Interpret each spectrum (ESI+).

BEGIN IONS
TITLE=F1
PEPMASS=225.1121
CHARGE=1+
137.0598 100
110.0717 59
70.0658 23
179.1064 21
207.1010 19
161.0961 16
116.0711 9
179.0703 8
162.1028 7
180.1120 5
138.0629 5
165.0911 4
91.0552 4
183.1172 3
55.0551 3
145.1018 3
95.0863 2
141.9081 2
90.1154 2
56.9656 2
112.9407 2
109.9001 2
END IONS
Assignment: Mass differences fit H2O to 207.1010, CH2O2 to 179.1064, CH2O2 + H2O to 161.0961. Fragments with one fitting formula: 162.1028 C9H12N3+, 116.0711 C5H10NO2+, 110.0717 C5H8N3+, 70.0658 C4H8N+. Formula: undetermined. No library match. tR 3.3 min.

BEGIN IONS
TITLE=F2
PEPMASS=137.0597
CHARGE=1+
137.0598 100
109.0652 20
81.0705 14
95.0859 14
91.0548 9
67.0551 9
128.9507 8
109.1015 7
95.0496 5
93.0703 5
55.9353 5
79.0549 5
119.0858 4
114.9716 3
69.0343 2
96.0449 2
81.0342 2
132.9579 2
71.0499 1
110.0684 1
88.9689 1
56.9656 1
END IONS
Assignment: Ion C8H9O2+, likely [M+H]+ of C8H8O2; structure open. tR 3.3 min.
Fragment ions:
- 67.0551 C5H7+ (loss of C3H2O2)
- 69.0343 C4H5O+ (loss of C4H4O)
- 71.0499 C4H7O+ (loss of C4H2O)
- 79.0549 C6H7+ (loss of C2H2O2)
- 81.0342 C5H5O+ (loss of C3H4O)
- 81.0705 C6H9+ (loss of C2O2)
- 91.0548 C7H7+ (loss of CH2O2)
- 93.0703 C7H9+ (loss of CO2)
- 95.0496 C6H7O+ (loss of C2H2O)
- 109.0652 C7H9O+ (loss of CO)
- 137.0598 C8H9O2+ (precursor)

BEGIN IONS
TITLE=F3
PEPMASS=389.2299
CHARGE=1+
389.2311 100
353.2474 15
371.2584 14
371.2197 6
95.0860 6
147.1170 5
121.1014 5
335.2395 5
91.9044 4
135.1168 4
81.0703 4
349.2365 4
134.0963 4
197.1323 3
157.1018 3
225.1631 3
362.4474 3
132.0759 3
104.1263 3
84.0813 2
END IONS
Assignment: Mass differences fit H2O to 371.2197. Fragments with one fitting formula: 157.1018 C12H13+, 147.1170 C11H15+, 135.1168 C10H15+, 134.0963 C9H12N+, 121.1014 C9H13+, 95.0860 C7H11+, 84.0813 C5H10N+, 81.0703 C6H9+. Formula: undetermined. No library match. tR 3.3 min.

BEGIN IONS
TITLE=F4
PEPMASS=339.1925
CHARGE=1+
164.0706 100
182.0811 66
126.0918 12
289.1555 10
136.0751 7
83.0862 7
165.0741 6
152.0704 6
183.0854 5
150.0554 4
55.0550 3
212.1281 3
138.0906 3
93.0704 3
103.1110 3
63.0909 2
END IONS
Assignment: Tentative composition C20H28NaO3+. This ion alone may not settle the call. Some main peaks are unassigned, so the spectrum may be mixed. tR 3.3 min.

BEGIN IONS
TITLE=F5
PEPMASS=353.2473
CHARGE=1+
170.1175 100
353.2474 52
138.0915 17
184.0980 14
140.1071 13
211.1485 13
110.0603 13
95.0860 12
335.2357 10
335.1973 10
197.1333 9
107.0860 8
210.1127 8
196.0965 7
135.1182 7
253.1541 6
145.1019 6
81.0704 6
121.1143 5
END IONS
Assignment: Ion formula C24H33O2+; adduct and structure open. This scan alone may not settle the call. Some main peaks are unassigned, so the spectrum may be mixed. tR 3.3 min.

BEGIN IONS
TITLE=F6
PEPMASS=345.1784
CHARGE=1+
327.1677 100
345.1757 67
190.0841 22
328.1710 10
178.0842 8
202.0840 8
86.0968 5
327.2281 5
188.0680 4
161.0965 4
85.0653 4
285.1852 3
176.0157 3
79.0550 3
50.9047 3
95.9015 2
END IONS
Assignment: Mass differences fit H2O to 327.1677. Fragments with one fitting formula: 86.0968 C5H12N+. Formula candidates: C17H26N2NaO4+ 0.31. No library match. tR 3.4 min.

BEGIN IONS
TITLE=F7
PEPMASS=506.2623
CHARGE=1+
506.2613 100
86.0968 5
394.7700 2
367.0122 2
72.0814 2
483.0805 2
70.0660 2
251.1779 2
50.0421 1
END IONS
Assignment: Tentatively CC(=O)NCCCCN(CCCNC(=O)CCc1ccc(O)cc1)C(=O)CCc1ccc(O)cc1 (C27H37N3O5, [M+Na]+). This ion alone may not settle the call. tR 3.4 min.
Fragment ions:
- 70.0660 C4H8N+
- 72.0814 C4H10N+
- 86.0968 C5H12N+
- 506.2613 C27H37N3NaO5+ (precursor)

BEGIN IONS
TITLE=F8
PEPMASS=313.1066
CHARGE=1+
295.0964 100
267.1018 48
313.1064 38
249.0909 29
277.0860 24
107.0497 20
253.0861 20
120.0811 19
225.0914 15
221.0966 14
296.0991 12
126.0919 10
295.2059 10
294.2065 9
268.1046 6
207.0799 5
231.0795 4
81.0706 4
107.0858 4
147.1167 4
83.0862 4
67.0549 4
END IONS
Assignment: Mass differences fit H2O to 295.0964, 2 H2O to 277.0860, CH2O2 to 267.1018, CH2O2 + H2O to 249.0909. Formula candidates: C10H21N2O7S+ 0.77. The first would be C10H20N2O7S as [M+H]+. Assuming C10H21N2O7S+: peaks explained: 295.0964 C10H19N2O6S+, 277.0860 C10H17N2O5S+, 267.1018 C9H19N2O5S+, 253.0861 C8H17N2O5S+, 249.0909 C9H17N2O4S+, 231.0795 C9H15N2O3S+, 225.0914 C7H17N2O4S+, 221.0966 C8H17N2O3S+, 207.0799 C7H15N2O3S+, 126.0919 C7H12NO+, 120.0811 C8H10N+, 107.0858 C8H11+, 107.0497 C7H7O+, 83.0862 C6H11+, 81.0706 C6H9+. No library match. tR 3.4 min.

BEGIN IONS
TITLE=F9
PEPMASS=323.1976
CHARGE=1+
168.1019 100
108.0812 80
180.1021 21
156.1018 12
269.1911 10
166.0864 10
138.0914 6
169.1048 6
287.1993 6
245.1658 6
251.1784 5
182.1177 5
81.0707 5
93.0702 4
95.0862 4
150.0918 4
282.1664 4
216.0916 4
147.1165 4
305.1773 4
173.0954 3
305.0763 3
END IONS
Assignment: Tentative composition C17H27N2O4+. tR 3.4 min.
Fragment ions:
- 81.0707 C6H9+
- 93.0702 C7H9+
- 95.0862 C7H11+
- 108.0812 C7H10N+
- 138.0914 C8H12NO+
- 150.0918 C9H12NO+
- 156.1018 C8H14NO2+
- 166.0864 C9H12NO2+
- 168.1019 C9H14NO2+
- 180.1021 C10H14NO2+
- 182.1177 C10H16NO2+
- 245.1658 C15H21N2O+ (loss of C2H6O3)

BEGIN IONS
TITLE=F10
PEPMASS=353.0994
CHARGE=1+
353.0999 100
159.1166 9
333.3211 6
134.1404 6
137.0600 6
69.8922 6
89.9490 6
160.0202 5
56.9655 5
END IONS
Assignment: Tentative composition C18H18NaO6+. This scan alone may not settle the call. tR 3.4 min.

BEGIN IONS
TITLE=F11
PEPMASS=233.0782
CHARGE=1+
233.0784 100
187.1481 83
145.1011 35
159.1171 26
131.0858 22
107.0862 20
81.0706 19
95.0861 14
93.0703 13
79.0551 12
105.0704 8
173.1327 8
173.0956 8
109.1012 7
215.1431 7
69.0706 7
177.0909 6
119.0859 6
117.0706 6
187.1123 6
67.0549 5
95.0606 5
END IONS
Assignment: Ion C11H14NaO4+, likely [M+Na]+ of C11H14O4; structure open. tR 3.4 min.
Structure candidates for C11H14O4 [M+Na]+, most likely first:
- COc1ccc(CCC(=O)O)cc1OC 13%
- something else 87%
Fragment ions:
- 67.0549 C5H7+
- 69.0706 C5H9+
- 79.0551 C6H7+
- 81.0706 C6H9+
- 93.0703 C7H9+
- 95.0861 C7H11+
- 105.0704 C8H9+
- 107.0862 C8H11+
- 109.1012 C8H13+
- 117.0706 C9H9+
- 119.0859 C9H11+
- 131.0858 C10H11+
- 233.0784 C11H14NaO4+ (precursor)

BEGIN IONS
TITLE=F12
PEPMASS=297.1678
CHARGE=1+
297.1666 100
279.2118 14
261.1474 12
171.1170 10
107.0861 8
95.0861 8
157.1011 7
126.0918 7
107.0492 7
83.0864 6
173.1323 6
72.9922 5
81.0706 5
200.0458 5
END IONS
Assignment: Tentative composition C14H26NaO5+. This spectrum alone may not be enough to confirm it. tR 3.4 min.
Fragment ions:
- 72.9922 C2HO3+
- 81.0706 C6H9+
- 83.0864 C6H11+
- 95.0861 C7H11+
- 107.0492 C7H7O+
- 107.0861 C8H11+
- 157.1011 C12H13+
- 171.1170 C13H15+
- 173.1323 C13H17+
- 297.1666 C14H26NaO5+ (precursor)

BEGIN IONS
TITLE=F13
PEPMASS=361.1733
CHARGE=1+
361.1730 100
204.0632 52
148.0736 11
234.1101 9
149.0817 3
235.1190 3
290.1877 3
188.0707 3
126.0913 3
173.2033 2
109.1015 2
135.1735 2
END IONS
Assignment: Tentative composition C17H26N2NaO5+. This scan alone may not settle the call. tR 3.5 min.
Fragment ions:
- 109.1015 C8H13+
- 126.0913 C7H12NO+
- 148.0736 C7H11NNaO+
- 149.0817 C6H13O4+
- 188.0707 C11H10NO2+
- 204.0632 C9H11NNaO3+
- 234.1101 C11H17NNaO3+
- 361.1730 C17H26N2NaO5+ (precursor)

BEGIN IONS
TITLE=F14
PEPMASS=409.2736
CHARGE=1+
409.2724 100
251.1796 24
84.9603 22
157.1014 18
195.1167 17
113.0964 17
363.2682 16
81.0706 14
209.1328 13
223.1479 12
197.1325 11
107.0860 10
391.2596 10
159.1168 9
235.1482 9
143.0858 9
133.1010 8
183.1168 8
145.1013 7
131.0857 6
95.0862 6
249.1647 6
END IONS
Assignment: Mass differences fit CH2O2 to 363.2682. Fragments with one fitting formula: 159.1168 C12H15+, 157.1014 C12H13+, 145.1013 C11H13+, 143.0858 C11H11+, 133.1010 C10H13+, 131.0857 C10H11+, 113.0964 C7H13O+, 107.0860 C8H11+, 95.0862 C7H11+, 81.0706 C6H9+. Formula: undetermined. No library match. tR 3.5 min.

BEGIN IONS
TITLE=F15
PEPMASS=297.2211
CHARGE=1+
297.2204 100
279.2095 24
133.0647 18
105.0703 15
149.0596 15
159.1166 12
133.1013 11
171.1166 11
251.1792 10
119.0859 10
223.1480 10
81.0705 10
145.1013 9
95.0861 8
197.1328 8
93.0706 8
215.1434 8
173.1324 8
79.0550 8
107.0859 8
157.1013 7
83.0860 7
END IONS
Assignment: Ion formula C21H29O+; adduct and structure open. tR 3.6 min.
Structure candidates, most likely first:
- Alfaxalone, CC(=O)C1CCC2C3CCC4CC(O)CCC4(C)C3C(=O)CC12C as [M+H-2H2O]+ 30%
- C#CC1(O)CCC2C3CCC4CC(=O)CCC4(C)C3CCC21C as [M+H-H2O]+ 8%
- 3alpha-Ethynyl-3-hydroxy-5alpha-androstan-17-one, C#CC1(O)CCC2(C)C(CCC3C4CCC(=O)C4(C)CCC32)C1 as [M+H-H2O]+ 7%
- 16-Dehydropregnenolone, CC(=O)C1=CCC2C3CC=C4CC(O)CCC4(C)C3CCC12C as [M+H-H2O]+ 4%
- 3alpha-Hydroxytibolone, C#CC1(O)CCC2C3C(C)CC4=C(CCC(O)C4)C3CCC21C as [M+H-H2O]+ 4%
- something else 47%
Fragment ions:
- 79.0550 C6H7+
- 81.0705 C6H9+
- 83.0860 C6H11+
- 93.0706 C7H9+
- 95.0861 C7H11+
- 105.0703 C8H9+
- 107.0859 C8H11+
- 119.0859 C9H11+
- 133.0647 C9H9O+
- 133.1013 C10H13+
- 145.1013 C11H13+
- 157.1013 C12H13+
- 159.1166 C12H15+
- 171.1166 C13H15+
- 173.1324 C13H17+
- 197.1328 C15H17+
- 215.1434 C15H19O+ (loss of C6H10)
- 223.1480 C17H19+ (loss of C4H10O)
- 251.1792 C19H23+ (loss of C2H6O)
- 297.2204 C21H29O+ (precursor)

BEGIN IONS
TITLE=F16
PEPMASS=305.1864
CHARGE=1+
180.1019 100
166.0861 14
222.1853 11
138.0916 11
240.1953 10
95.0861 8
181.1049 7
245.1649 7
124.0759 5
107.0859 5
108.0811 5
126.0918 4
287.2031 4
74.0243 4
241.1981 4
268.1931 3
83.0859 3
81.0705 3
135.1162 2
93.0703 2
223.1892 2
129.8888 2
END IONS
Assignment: Ion formula C17H25N2O3+; adduct and structure open. This scan alone may not settle the call. tR 3.6 min.
Fragment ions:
- 95.0861 C7H11+
- 107.0859 C8H11+
- 108.0811 C7H10N+
- 124.0759 C7H10NO+
- 126.0918 C7H12NO+
- 138.0916 C8H12NO+
- 166.0861 C9H12NO2+
- 180.1019 C10H14NO2+
- 222.1853 C14H24NO+ (loss of C3HNO2)
- 245.1649 C15H21N2O+ (loss of C2H4O2)

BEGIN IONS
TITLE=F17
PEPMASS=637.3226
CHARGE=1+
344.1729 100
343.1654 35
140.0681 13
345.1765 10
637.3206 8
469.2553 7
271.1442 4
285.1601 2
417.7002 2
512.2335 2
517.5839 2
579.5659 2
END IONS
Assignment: Tentative composition C34H45N4O8+. This ion alone may not settle the call. tR 3.6 min.
Fragment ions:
- 271.1442 C16H19N2O2+
- 343.1654 C19H23N2O4+
- 344.1729 C19H24N2O4+•
- 469.2553 C23H37N2O8+
- 637.3206 C34H45N4O8+ (precursor)

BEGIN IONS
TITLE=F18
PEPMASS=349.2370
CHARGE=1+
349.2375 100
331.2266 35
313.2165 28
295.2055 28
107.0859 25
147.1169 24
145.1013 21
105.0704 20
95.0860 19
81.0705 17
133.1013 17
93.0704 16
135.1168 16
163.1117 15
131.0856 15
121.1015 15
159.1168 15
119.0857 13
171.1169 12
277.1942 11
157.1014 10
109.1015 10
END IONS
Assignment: Tentatively Alfadolone, CC12CC(=O)C3C(CCC4CC(O)CCC43C)C1CCC2C(=O)CO or a related isomer (C21H32O4, [M+H]+). tR 3.6 min.
Structure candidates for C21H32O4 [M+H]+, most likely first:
- Alfadolone, CC12CC(=O)C3C(CCC4CC(O)CCC43C)C1CCC2C(=O)CO 30%
- CC(=O)C1(O)CCC2C3CCC4CC(O)CCC4(C)C3C(=O)CC21C 20%
- CC(=O)C1CCC2C3CCC4CC(O)C(O)CC4(C)C3C(=O)CC12C 7%
- something else 43%
Fragment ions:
- 81.0705 C6H9+
- 93.0704 C7H9+
- 95.0860 C7H11+
- 105.0704 C8H9+
- 107.0859 C8H11+
- 109.1015 C8H13+
- 119.0857 C9H11+
- 121.1015 C9H13+
- 131.0856 C10H11+
- 133.1013 C10H13+
- 135.1168 C10H15+
- 145.1013 C11H13+
- 147.1169 C11H15+
- 157.1014 C12H13+
- 159.1168 C12H15+
- 163.1117 C11H15O+
- 171.1169 C13H15+
- 295.2055 C21H27O+ (loss of 3 H2O)
- 313.2165 C21H29O2+ (loss of 2 H2O)
- 331.2266 C21H31O3+ (loss of H2O)
- 349.2375 C21H33O4+ (precursor)

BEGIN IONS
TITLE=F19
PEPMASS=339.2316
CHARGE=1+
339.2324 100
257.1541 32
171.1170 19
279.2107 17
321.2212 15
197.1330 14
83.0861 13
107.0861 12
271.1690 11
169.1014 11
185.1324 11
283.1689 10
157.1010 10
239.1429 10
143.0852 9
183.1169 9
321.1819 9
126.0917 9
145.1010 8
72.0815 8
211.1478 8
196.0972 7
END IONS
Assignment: Tentative composition C23H31O2+. This scan alone may not settle the call. tR 3.6 min.
Fragment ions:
- 83.0861 C6H11+
- 107.0861 C8H11+
- 143.0852 C11H11+
- 145.1010 C11H13+
- 157.1010 C12H13+
- 169.1014 C13H13+
- 171.1170 C13H15+
- 183.1169 C14H15+
- 185.1324 C14H17+
- 197.1330 C15H17+
- 211.1478 C16H19+
- 239.1429 C17H19O+
- 257.1541 C17H21O2+ (loss of C6H10)
- 271.1690 C18H23O2+ (loss of C5H8)
- 279.2107 C21H27+ (loss of C2H4O2)
- 283.1689 C19H23O2+ (loss of C4H8)
- 321.2212 C23H29O+ (loss of H2O)
- 339.2324 C23H31O2+ (precursor)

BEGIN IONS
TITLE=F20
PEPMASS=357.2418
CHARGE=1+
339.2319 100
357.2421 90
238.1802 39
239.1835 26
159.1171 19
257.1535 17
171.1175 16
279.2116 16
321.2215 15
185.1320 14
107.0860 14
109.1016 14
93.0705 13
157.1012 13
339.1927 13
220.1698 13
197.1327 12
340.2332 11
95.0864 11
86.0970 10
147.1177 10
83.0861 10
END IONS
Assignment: Mass differences fit H2O to 339.2319, 2 H2O to 321.2215. Fragments with one fitting formula: 171.1175 C13H15+, 159.1171 C12H15+, 157.1012 C12H13+, 147.1177 C11H15+, 109.1016 C8H13+, 107.0860 C8H11+, 93.0705 C7H9+, 86.0970 C5H12N+, 83.0861 C6H11+. Formula: undetermined. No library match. tR 3.6 min.

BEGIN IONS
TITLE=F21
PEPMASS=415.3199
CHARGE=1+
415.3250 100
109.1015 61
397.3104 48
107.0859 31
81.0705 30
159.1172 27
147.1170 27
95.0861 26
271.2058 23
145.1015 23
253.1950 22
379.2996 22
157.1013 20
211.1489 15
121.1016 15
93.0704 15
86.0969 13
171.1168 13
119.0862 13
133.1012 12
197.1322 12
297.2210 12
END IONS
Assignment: Mass differences fit H2O to 397.3104, 2 H2O to 379.2996. Fragments with one fitting formula: 171.1168 C13H15+, 159.1172 C12H15+, 157.1013 C12H13+, 147.1170 C11H15+, 145.1015 C11H13+, 133.1012 C10H13+, 121.1016 C9H13+, 119.0862 C9H11+, 109.1015 C8H13+, 107.0859 C8H11+, 95.0861 C7H11+, 93.0704 C7H9+, 86.0969 C5H12N+, 81.0705 C6H9+. Formula: undetermined. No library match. tR 3.6 min.

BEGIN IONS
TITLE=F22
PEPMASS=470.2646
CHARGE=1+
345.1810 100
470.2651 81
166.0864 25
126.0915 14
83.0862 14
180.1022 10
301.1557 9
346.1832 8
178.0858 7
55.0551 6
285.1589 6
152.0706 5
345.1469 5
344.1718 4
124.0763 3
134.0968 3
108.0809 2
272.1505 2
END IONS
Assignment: Tentative composition C26H36N3O5+. Possibly formed in the source. tR 3.6 min.
Fragment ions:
- 55.0551 C4H7+
- 83.0862 C6H11+
- 126.0915 C7H12NO+
- 152.0706 C8H10NO2+
- 166.0864 C9H12NO2+
- 178.0858 C10H12NO2+
- 180.1022 C10H14NO2+
- 301.1557 C17H21N2O3+
- 345.1810 C19H25N2O4+
- 470.2651 C26H36N3O5+ (precursor)

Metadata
Sample origin: Rattus norvegicus
MS platform: Q Exactive
Preparation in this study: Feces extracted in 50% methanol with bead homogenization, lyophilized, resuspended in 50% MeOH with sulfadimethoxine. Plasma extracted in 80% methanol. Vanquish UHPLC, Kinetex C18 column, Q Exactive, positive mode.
Strain: Sprague Dawley
Extract: methanol-water methanol-water (1:1)
Sleep: ad libitum
Time: time point 3
Material: feces
Treatment: prebiotic diet (GOS and polydextrose)
Method: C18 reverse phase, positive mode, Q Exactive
Latitude and longitude as deposited: 42.06 N, 87.67 W
Project: ONR Primary - Stool and Plasma
